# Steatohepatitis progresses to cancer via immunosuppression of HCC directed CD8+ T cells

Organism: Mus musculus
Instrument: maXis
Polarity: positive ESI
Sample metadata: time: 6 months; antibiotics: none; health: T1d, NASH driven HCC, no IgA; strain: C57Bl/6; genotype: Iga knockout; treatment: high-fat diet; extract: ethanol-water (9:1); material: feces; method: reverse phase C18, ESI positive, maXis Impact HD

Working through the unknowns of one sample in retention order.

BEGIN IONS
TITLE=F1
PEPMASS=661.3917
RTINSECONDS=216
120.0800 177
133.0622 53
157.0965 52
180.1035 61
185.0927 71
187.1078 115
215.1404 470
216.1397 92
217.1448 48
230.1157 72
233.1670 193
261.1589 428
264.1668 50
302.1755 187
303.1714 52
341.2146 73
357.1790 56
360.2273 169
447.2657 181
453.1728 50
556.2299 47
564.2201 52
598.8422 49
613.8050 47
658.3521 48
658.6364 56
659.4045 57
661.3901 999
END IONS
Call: Likely formula C33H52N6O8 ([M+H]+, ion C33H53N6O8+). Class: Polypeptides. (p = 0.91).
Possible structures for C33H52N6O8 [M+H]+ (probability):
- CC(C)CC(NC(=O)C(N)Cc1ccccc1)C(=O)NC(C(=O)NC(CO)C(=O)N1CCCC1C(=O)NC(C(=O)O)C(C)C)C(C)C (in silico) (0.09)
- CCC(C)C(NC(=O)C(N)Cc1ccccc1)C(=O)NC(C(=O)NC(CO)C(=O)N1CCCC1C(=O)NC(C(=O)O)C(C)C)C(C)C (in silico) (0.05)
- something else (0.86)
Annotated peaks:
- 661.3901 = C33H53N6O8+ precursor
- 453.1728 = C18H25N6O8+
- 360.2273 = C20H30N3O3+
- 341.2146 = C11H29N6O6+
- 303.1714 = C17H23N2O3+
- 302.1755 = C18H24NO3+
- 264.1668 = C9H22N5O4+
- 261.1589 = C15H21N2O2+
- 187.1078 = C8H15N2O3+
- 185.0927 = C8H13N2O3+
- 157.0965 = C7H13N2O2+
- 120.0800 = C8H10N+

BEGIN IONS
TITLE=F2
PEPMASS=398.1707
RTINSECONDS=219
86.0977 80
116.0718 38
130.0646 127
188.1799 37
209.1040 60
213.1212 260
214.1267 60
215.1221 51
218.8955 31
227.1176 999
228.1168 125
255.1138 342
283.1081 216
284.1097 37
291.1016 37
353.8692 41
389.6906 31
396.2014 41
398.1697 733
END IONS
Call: Likely formula C21H23N3O5 ([M+H]+, ion C21H24N3O5+). A better scan would help confirm this. (p = 0.73).
Annotated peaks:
- 398.1697 = C21H24N3O5+ precursor
- 283.1081 = C16H15N2O3+ (loss of C5H9NO2)
- 227.1176 = C14H15N2O+ (loss of C7H9NO4)
- 130.0646 = C9H8N+

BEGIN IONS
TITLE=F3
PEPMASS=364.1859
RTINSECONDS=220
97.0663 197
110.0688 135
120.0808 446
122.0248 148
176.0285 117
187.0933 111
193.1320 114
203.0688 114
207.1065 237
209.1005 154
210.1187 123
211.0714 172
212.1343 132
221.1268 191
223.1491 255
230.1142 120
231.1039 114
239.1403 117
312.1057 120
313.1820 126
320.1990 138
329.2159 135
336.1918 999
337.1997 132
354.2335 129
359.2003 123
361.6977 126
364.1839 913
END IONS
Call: Precursor loses CO to 336.1918. Small ions: 120.0808 C8H10N+. Commonly read as 120.0808 (phenylalanine immonium), though other structures fit.

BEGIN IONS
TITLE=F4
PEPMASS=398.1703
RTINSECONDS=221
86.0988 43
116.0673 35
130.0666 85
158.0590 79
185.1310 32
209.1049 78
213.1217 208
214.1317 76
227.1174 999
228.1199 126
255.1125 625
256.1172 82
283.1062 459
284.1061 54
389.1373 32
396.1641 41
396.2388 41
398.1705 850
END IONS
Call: Likely formula C21H23N3O5 ([M+H]+, ion C21H24N3O5+). (p = 0.83).
Possible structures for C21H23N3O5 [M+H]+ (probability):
- O=C(Cc1c[nH]c2ccccc12)C(=O)N1CCCC1C(=O)N1CCCC1C(=O)O (in silico) (0.21)
- something else (0.79)
Annotated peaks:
- 398.1705 = C21H24N3O5+ precursor
- 284.1061 = C20H14NO+ (loss of CH10N2O4)
- 283.1062 = C16H15N2O3+ (loss of C5H9NO2)
- 255.1125 = C15H15N2O2+ (loss of C6H9NO3)
- 227.1174 = C14H15N2O+ (loss of C7H9NO4)
- 158.0590 = C10H8NO+

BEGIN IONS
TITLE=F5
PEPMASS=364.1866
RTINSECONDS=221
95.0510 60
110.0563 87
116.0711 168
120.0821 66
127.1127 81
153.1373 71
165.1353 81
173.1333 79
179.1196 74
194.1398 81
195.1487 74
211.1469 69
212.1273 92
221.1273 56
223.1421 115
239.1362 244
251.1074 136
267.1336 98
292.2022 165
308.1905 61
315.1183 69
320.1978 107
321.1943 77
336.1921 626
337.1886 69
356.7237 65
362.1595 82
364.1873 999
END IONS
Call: Tentative composition C18H26N3O5+. A better scan would help confirm this. (p = 0.88).
Annotated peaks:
- 364.1873 = C18H26N3O5+ precursor
- 336.1921 = C17H26N3O4+ (loss of CO)
- 320.1978 = C17H26N3O3+ (loss of CO2)
- 292.2022 = C16H26N3O2+ (loss of C2O3)
- 267.1336 = C13H19N2O4+ (loss of C5H7NO)
- 251.1074 = C17H15O2+ (loss of CH11N3O3)
- 221.1273 = C12H17N2O2+ (loss of C6H9NO3)
- 212.1273 = C11H18NO3+ (loss of C7H8N2O2)
- 211.1469 = C16H19+ (loss of C2H7N3O5)
- 195.1487 = C11H19N2O+ (loss of C7H7NO4)
- 116.0711 = C5H10NO2+

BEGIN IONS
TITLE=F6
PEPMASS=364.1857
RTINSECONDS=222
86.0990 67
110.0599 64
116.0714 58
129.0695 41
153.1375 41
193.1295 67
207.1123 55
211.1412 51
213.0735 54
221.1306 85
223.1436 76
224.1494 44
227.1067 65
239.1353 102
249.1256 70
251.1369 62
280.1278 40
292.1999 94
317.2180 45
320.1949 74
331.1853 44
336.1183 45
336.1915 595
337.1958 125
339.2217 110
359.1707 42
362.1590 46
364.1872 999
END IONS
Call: Tentative composition C18H26N3O5+. A better scan would help confirm this. (p = 0.90).
Annotated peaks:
- 364.1872 = C18H26N3O5+ precursor
- 336.1915 = C17H26N3O4+ (loss of CO)
- 280.1278 = C13H18N3O4+ (loss of C5H8O)
- 249.1256 = C16H15N3+•
- 227.1067 = C15H15O2+ (loss of C3H11N3O3)
- 223.1436 = C12H19N2O2+ (loss of C6H7NO3)
- 207.1123 = C11H15N2O2+ (loss of C7H11NO3)
- 153.1375 = C9H17N2+
- 129.0695 = C10H9+
- 116.0714 = C5H10NO2+
- 110.0599 = C6H8NO+

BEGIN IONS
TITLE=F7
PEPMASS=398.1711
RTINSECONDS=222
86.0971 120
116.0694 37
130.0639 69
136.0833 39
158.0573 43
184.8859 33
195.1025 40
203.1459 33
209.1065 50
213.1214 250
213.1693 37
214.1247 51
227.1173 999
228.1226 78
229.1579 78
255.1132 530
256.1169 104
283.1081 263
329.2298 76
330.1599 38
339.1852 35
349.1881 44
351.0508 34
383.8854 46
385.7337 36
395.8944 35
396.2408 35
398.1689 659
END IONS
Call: Likely formula C21H23N3O5 ([M+H]+, ion C21H24N3O5+). (p = 0.81).
Possible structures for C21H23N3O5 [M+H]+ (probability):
- O=C(Cc1c[nH]c2ccccc12)C(=O)N1CCCC1C(=O)N1CCCC1C(=O)O (in silico) (0.21)
- something else (0.79)
Annotated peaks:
- 398.1689 = C21H24N3O5+ precursor
- 283.1081 = C16H15N2O3+ (loss of C5H9NO2)
- 255.1132 = C15H15N2O2+ (loss of C6H9NO3)
- 229.1579 = C16H21O+ (loss of C5H3N3O4)
- 227.1173 = C14H15N2O+ (loss of C7H9NO4)
- 209.1065 = C14H13N2+ (loss of C7H11NO5)
- 86.0971 = C5H12N+

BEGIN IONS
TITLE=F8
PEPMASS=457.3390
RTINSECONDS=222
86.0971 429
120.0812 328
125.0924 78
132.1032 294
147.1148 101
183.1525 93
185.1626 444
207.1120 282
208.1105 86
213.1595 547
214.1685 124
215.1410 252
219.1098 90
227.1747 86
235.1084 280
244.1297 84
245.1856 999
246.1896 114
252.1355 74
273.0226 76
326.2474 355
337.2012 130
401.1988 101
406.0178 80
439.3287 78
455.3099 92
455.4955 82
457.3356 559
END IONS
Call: Likely formula C23H44N4O5 ([M+H]+, ion C23H45N4O5+). A better scan would help confirm this. (p = 0.92).
Annotated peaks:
- 457.3356 = C23H45N4O5+ precursor
- 439.3287 = C23H43N4O4+ (loss of H2O)
- 326.2474 = C22H32NO+ (loss of CH13N3O4)
- 245.1856 = C12H25N2O3+
- 244.1297 = C10H18N3O4+
- 235.1084 = C12H15N2O3+
- 227.1747 = C12H23N2O2+
- 215.1410 = C13H17N3+•
- 213.1595 = C11H21N2O2+
- 207.1120 = C11H15N2O2+
- 120.0812 = C8H10N+
- 86.0971 = C5H12N+

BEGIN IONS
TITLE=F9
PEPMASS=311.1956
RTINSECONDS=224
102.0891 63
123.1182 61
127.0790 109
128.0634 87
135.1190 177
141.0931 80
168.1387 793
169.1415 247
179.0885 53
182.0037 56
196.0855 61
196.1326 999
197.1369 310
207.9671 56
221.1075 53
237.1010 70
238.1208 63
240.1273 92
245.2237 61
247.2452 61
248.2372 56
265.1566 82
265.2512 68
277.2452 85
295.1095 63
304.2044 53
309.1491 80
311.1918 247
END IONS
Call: Likely formula C16H26N2O4 ([M+H]+, ion C16H27N2O4+). Class: Carboxylic acids and derivatives. (p = 0.80).
Annotated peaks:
- 196.1326 = C11H18NO2+ (loss of C5H9NO2)
- 168.1387 = C10H18NO+ (loss of C6H9NO3)

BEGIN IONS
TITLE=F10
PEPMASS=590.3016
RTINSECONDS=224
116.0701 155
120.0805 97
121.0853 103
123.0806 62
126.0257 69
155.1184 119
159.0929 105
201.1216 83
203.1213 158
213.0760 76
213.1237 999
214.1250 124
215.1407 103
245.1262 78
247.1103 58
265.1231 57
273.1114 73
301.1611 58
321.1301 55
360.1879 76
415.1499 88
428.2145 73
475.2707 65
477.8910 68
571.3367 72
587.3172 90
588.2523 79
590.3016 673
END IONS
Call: Likely formula C29H43N5O6S ([M+H]+, ion C29H44N5O6S+). A better scan would help confirm this. (p = 0.82).
Possible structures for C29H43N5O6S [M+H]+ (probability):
- CSCCC(NC(=O)C(N)C(C)C)C(=O)NC(Cc1ccccc1)C(=O)N1CCCC1C(=O)N1CCCC1C(=O)O (in silico) (0.16)
- something else (0.84)
Annotated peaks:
- 590.3016 = C29H44N5O6S+ precursor
- 475.2707 = C28H35N4O3+ (loss of CH9NO3S)
- 428.2145 = C27H30N3S+ (loss of C2H14N2O6)
- 360.1879 = C14H26N5O6+
- 321.1301 = C21H21OS+
- 301.1611 = C19H25OS+
- 265.1231 = C18H17O2+
- 215.1407 = C13H17N3+•
- 213.1237 = C10H17N2O3+
- 203.1213 = C9H19N2OS+
- 155.1184 = C8H15N2O+
- 123.0806 = C8H11O+
- 121.0853 = C5H13O3+
- 120.0805 = C8H10N+
- 116.0701 = C5H10NO2+

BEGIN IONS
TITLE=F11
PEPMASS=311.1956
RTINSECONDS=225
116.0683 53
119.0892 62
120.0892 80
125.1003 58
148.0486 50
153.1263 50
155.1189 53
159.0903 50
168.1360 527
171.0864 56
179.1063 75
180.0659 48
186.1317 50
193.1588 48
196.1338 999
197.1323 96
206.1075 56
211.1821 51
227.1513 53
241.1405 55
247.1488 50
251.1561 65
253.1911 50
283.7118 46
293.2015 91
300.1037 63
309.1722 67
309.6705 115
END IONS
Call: Likely formula C16H26N2O4 ([M+H]+, ion C16H27N2O4+). (p = 0.79).
Annotated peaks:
- 253.1911 = C14H25N2O2+ (loss of C2H2O2)
- 197.1323 = C15H17+ (loss of CH10N2O4)
- 196.1338 = C11H18NO2+ (loss of C5H9NO2)
- 193.1588 = C13H21O+ (loss of C3H6N2O3)
- 180.0659 = C9H10NO3+ (loss of C7H17NO)
- 179.1063 = C11H15O2+ (loss of C5H12N2O2)
- 153.1263 = C10H17O+ (loss of C6H10N2O3)

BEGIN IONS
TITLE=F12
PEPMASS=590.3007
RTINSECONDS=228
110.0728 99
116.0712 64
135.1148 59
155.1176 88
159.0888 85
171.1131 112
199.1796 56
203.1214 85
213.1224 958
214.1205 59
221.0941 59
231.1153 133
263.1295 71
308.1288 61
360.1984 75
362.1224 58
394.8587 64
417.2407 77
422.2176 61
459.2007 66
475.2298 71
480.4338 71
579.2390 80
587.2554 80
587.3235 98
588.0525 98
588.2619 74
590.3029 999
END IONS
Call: Likely formula C29H43N5O6S ([M+H]+, ion C29H44N5O6S+). A better scan would help confirm this. (p = 0.81).
Possible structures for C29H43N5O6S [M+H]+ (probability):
- CSCCC(NC(=O)C(N)C(C)C)C(=O)NC(Cc1ccccc1)C(=O)N1CCCC1C(=O)N1CCCC1C(=O)O (in silico) (0.16)
- something else (0.84)
Annotated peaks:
- 590.3029 = C29H44N5O6S+ precursor
- 422.2176 = C23H28N5O3+ (loss of C6H16O3S)
- 360.1984 = C21H30NO2S+
- 308.1288 = C19H18NO3+
- 231.1153 = C10H19N2O2S+
- 213.1224 = C10H17N2O3+
- 203.1214 = C9H19N2OS+
- 199.1796 = C11H23N2O+
- 171.1131 = C8H15N2O2+
- 155.1176 = C8H15N2O+
- 116.0712 = C5H10NO2+

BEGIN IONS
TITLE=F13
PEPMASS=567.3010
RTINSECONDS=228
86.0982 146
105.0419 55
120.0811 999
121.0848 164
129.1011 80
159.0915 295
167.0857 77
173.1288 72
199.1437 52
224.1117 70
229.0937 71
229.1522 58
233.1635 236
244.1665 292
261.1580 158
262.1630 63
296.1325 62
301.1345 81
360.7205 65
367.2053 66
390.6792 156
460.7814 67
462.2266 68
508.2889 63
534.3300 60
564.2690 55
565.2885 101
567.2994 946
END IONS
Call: Small ions: 159.0915 C10H11N2+, 120.0811 C8H10N+. Commonly read as 159.0915 (tryptophan immonium), 120.0811 (phenylalanine immonium), though other structures fit.

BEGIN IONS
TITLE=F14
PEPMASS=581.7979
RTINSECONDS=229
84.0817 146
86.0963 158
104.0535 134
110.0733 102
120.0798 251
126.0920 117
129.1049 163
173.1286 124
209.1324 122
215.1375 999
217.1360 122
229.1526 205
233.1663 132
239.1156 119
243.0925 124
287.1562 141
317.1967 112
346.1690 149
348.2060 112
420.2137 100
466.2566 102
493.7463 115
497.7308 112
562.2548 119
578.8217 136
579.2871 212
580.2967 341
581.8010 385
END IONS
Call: Small ions: 173.1286 C8H17N2O2+, 126.0920 C7H12NO+, 86.0963 C5H12N+. Commonly read as 86.0963 (leucine or isoleucine immonium), though other structures fit.

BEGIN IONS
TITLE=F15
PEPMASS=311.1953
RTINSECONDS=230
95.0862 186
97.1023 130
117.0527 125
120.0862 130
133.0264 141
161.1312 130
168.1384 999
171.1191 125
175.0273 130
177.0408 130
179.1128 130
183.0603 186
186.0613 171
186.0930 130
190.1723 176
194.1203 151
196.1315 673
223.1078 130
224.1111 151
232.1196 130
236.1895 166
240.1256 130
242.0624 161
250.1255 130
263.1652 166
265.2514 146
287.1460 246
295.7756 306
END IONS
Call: Tentative composition C16H27N2O4+. A better scan would help confirm this.

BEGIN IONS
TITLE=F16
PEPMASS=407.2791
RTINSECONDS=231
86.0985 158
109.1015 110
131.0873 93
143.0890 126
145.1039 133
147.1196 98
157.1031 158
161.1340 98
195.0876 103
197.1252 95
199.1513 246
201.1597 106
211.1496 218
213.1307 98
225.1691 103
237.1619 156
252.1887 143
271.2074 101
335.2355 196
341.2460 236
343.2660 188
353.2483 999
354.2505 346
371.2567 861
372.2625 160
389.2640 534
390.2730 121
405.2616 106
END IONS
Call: Likely formula C24H38O5 ([M+H]+, ion C24H39O5+).

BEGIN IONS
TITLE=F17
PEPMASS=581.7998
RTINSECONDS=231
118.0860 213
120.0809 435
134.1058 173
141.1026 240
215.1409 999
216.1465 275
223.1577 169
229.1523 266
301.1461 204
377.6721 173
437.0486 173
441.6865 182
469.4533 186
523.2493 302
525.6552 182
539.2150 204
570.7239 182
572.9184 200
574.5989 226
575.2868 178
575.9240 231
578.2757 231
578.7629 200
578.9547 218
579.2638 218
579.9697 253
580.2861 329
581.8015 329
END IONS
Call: Small ions: 141.1026 C7H13N2O+, 120.0809 C8H10N+, 118.0860 C5H12NO2+. Commonly read as 120.0809 (phenylalanine immonium), though other structures fit.

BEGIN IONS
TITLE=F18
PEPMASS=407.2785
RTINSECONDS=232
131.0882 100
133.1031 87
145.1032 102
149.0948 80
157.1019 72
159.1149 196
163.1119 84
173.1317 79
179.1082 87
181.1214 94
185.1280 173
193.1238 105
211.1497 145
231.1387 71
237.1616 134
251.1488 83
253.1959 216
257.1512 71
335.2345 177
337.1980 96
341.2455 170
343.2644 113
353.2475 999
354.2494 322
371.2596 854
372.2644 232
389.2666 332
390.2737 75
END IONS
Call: Composition C24H39O5+; not identified further. A better scan would help confirm this.

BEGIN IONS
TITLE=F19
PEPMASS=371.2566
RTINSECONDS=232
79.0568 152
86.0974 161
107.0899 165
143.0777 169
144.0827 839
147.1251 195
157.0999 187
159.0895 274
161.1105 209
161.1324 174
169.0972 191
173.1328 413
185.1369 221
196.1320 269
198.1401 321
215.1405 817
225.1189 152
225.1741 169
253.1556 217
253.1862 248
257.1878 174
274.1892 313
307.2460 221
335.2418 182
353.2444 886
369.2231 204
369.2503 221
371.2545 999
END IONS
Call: Small ions: 173.1328 C13H17+, 169.0972 C8H13N2O2+, 161.1324 C12H17+.
